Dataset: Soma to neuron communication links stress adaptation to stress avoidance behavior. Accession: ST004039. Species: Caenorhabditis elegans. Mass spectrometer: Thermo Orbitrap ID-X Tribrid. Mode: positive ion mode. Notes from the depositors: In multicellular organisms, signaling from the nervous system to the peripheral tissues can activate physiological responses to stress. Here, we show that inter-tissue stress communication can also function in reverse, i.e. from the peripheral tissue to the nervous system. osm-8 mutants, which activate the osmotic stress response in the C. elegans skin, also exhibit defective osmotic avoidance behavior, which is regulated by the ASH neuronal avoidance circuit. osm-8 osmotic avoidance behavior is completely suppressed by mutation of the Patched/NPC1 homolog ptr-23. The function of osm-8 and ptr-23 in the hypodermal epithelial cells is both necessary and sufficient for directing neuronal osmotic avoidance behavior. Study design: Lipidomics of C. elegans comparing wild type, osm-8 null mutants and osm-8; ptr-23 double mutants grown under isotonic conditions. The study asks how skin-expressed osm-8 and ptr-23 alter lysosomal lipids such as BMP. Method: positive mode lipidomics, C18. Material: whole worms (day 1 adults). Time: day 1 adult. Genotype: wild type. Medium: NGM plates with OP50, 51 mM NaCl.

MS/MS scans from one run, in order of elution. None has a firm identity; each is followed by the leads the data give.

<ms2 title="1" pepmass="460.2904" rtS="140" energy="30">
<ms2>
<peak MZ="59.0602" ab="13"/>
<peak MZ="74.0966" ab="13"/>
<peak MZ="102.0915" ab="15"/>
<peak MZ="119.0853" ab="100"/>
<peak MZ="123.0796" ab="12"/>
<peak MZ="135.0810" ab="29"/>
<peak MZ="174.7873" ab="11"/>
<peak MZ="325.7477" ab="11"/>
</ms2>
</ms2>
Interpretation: By mass alone: 119.0853 C9H11+, 102.0915 C5H12NO+, 74.0966 C4H12N+, 59.0602 C2H7N2+. No formula scored well. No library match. The spectrum may be mixed.

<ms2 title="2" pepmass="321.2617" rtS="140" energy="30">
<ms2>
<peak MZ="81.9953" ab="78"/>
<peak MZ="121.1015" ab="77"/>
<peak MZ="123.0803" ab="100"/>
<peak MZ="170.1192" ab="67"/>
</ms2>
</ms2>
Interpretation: Ion formula C20H34NO2+; adduct and structure open. The selected precursor is its M+1 isotope peak. Estimated probability 0.93. The spectrum may be mixed.

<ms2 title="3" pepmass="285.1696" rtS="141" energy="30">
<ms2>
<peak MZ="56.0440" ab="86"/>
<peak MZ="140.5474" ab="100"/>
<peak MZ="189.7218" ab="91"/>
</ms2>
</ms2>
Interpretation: Best ion formula, uncertain: C15H25O5+. This scan alone may not settle the call. Some main peaks are unassigned, so the spectrum may be mixed.
